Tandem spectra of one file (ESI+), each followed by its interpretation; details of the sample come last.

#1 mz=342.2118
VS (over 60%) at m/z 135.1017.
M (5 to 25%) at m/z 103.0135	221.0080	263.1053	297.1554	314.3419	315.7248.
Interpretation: Tentative formulas, best first: C14H32NO8+, score 0.19. Retention 32.0 min. CE 35.

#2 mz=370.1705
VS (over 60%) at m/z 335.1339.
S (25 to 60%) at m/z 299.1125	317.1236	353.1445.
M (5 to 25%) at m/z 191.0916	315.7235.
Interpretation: Losses from the precursor: NH3 to 353.1445, H2O + NH3 to 335.1339. Retention 30.5 min. CE 35.

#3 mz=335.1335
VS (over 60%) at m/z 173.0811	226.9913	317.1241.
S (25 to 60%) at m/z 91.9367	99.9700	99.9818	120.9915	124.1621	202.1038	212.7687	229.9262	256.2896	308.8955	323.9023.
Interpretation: Losses from the precursor: H2O to 317.1241, C6H10O5 to 173.0811. Retention 30.7 min. CE 35.

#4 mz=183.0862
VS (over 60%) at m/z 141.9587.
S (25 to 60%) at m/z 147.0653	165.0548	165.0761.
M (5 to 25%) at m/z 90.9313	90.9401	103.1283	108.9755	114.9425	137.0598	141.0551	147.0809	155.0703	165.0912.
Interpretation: Composition C6H15O6+; not identified further. Much of the strong signal is not assigned to this ion. Retention 31.5 min. CE 35.

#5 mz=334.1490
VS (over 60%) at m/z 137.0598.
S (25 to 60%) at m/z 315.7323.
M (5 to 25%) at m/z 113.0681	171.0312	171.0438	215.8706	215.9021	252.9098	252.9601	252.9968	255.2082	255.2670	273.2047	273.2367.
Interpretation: Tentative formulas, best first: C14H24NO8+, score 0.11. Retention 30.0 min. CE 35.

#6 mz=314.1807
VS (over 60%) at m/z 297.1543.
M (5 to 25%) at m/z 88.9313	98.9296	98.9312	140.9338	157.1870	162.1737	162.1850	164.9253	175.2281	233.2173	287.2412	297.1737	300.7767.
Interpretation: Losses from the precursor: NH3 to 297.1543. Tentative formulas, best first: C12H28NO8+, score 0.32. Retention 30.2 min. CE 35.

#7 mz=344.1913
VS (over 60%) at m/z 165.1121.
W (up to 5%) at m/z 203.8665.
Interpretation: Tentative formulas, best first: C13H30NO9+, score 0.09. Retention 30.9 min. CE 35.

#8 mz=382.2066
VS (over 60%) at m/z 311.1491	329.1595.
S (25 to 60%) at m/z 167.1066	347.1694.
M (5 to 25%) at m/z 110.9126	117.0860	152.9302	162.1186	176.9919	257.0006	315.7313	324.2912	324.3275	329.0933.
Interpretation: Best ion formula, uncertain: C16H32NO9+. Retention 30.5 min. CE 35.
Assigned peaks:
167.1066: C10H15O2+
311.1491: C16H23O6+
329.1595: C16H25O7+
347.1694: C16H27O8+

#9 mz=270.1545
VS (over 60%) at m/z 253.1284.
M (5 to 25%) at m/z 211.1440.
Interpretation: Losses from the precursor: NH3 to 253.1284. Tentative formulas, best first: C10H24NO7+, score 0.58. Retention 33.5 min. CE 35.

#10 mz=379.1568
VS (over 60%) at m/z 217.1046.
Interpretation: Best ion formula, uncertain: C14H28NaO10+. Retention 29.1 min. CE 35.
Assigned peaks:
217.1046: C8H18NaO5+

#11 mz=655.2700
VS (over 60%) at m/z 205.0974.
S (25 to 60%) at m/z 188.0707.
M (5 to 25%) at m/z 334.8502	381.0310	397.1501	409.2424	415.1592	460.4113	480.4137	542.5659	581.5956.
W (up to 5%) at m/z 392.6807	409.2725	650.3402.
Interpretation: Tentative formulas, best first: C30H43N2O14+, score 0.11. Retention 34.7 min. CE 35.

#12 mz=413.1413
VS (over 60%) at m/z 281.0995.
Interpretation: Tentatively N6-Threonylcarbamoyladenosine, CC(O)C(NC(=O)Nc1ncnc2c1ncn2C1OC(CO)C(O)C1O)C(=O)O or a related isomer (C15H20N6O8, [M+H]+). Retention 33.8 min. CE 35.
Assigned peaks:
281.0995: C10H13N6O4+
Possible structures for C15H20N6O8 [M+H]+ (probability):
N6-Threonylcarbamoyladenosine, CC(O)C(NC(=O)Nc1ncnc2c1ncn2C1OC(CO)C(O)C1O)C(=O)O, p=0.27
something else, p=0.73

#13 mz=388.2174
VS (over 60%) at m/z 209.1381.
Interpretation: Best ion formula, uncertain: C15H34NO10+. Retention 33.1 min. CE 35.
Assigned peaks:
209.1381: C9H21O5+

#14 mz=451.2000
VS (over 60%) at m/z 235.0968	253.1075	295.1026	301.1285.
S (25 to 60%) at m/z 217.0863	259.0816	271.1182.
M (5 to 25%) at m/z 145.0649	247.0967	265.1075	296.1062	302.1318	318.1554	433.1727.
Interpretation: Tentative formulas, best first: C21H31N4O5S+, score 0.11. Retention 34.4 min. CE 35.

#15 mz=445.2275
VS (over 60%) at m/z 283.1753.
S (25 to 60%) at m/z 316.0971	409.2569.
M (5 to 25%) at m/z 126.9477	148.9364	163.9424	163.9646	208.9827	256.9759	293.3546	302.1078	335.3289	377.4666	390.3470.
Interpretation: Best ion formula, uncertain: C18H37O12+. Much of the strong signal is not assigned to this ion. Retention 32.8 min. CE 35.

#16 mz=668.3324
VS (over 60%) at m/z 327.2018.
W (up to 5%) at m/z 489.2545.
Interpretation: Tentative formulas, best first: C30H56NO11P2+, score 0.45; C35H52NNaO8P+, score 0.16. Retention 32.3 min. CE 35.

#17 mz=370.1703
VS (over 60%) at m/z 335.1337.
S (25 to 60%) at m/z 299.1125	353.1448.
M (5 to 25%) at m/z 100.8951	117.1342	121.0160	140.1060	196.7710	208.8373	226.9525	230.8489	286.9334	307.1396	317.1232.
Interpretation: Losses from the precursor: NH3 to 353.1448, H2O + NH3 to 335.1337. Retention 31.4 min. CE 35.

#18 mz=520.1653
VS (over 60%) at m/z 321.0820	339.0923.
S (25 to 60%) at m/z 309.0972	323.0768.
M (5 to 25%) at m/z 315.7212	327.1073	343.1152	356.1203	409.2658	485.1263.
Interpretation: C21H30NO14+; most likely C21H26O14 as [M+NH4]+. No structure assigned. Retention 33.6 min. CE 35.
Assigned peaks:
309.0972: C15H17O7+
321.0820: C12H17O10+
323.0768: C15H15O8+
327.1073: C15H19O8+
339.0923: C12H19O11+
356.1203: C12H22NO11+

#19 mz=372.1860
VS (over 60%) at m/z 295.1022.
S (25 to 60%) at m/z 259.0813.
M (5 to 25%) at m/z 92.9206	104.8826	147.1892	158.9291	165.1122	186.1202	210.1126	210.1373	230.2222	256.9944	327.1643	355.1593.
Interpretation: Best ion formula, uncertain: C14H30NO10+. Retention 29.3 min. CE 35.
Assigned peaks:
165.1122: C7H17O4+
210.1126: C11H16NO3+
259.0813: C11H15O7+
295.1022: C11H19O9+
327.1643: C13H27O9+
355.1593: C14H27O10+

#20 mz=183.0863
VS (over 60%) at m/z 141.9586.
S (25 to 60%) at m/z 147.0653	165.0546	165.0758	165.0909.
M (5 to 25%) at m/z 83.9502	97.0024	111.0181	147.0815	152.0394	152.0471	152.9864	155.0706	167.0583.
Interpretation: Composition C6H15O6+; not identified further. Much of the strong signal is not assigned to this ion. Retention 32.4 min. CE 35.

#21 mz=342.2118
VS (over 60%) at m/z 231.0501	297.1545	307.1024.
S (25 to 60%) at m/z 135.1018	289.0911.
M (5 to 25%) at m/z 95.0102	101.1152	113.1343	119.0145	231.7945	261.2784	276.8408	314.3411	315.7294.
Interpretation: Losses from the precursor: C2H7N to 297.1545. Retention 30.4 min. CE 35.

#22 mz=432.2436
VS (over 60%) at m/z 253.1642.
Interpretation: Tentative formulas, best first: C17H38NO11+, score 0.28. Retention 34.9 min. CE 35.

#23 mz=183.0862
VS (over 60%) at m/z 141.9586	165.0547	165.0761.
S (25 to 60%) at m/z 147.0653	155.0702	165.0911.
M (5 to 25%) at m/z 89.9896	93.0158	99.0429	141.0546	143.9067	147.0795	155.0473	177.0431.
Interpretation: Composition C6H15O6+; not identified further. Much of the strong signal is not assigned to this ion. Retention 33.6 min. CE 35.

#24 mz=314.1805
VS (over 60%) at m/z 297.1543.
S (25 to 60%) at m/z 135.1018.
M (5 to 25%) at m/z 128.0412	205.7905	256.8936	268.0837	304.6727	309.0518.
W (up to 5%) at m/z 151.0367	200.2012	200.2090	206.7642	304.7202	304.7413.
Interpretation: Losses from the precursor: NH3 to 297.1543. Tentative formulas, best first: C12H28NO8+, score 0.42. Retention 32.1 min. CE 35.

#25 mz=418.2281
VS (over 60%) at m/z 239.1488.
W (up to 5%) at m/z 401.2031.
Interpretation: Tentative formulas, best first: C16H36NO11+, score 0.38. Retention 30.8 min. CE 35.

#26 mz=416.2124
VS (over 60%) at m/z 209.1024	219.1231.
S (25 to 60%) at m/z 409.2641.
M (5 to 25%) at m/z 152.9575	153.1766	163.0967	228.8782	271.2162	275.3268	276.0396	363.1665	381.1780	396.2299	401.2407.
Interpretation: Tentative formulas, best first: C16H34NO11+, score 0.33. Retention 29.4 min. CE 35.

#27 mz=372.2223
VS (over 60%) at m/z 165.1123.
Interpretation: Tentative formulas, best first: C15H34NO9+, score 0.44. Retention 31.2 min. CE 35.

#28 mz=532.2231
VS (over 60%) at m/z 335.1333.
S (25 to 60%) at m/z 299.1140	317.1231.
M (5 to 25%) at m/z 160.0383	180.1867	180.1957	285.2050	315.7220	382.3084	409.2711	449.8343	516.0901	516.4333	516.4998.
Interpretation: Best ion formula, uncertain: C20H38NO15+. Retention 30.6 min. CE 35.

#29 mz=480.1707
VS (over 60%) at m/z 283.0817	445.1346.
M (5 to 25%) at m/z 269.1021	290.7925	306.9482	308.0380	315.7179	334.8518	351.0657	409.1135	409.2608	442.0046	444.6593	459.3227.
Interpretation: Tentatively O=C(OCC1OC(OC2(CO)OC(CO)C(O)C2O)C(O)C(O)C1O)c1ccc(O)cc1 or a related isomer (C19H26O13, [M+NH4]+). Retention 32.3 min. CE 35.
Assigned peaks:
269.1021: C13H17O6+
283.0817: C13H15O7+
409.1135: C19H21O10+
445.1346: C19H25O12+
Possible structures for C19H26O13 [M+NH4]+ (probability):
O=C(OCC1OC(OC2(CO)OC(CO)C(O)C2O)C(O)C(O)C1O)c1ccc(O)cc1, p=0.31
something else, p=0.69

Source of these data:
Listed for the study as a whole: Petroselinum crispum, blank sample
Acquired on: LTQ-FT (Thermo Fisher Scientific)
Sample: cultivar: Paramount; tissue: shoot; treatment: greenhouse grown, 34S labeled
Data set: LC-MS analysis of parsley
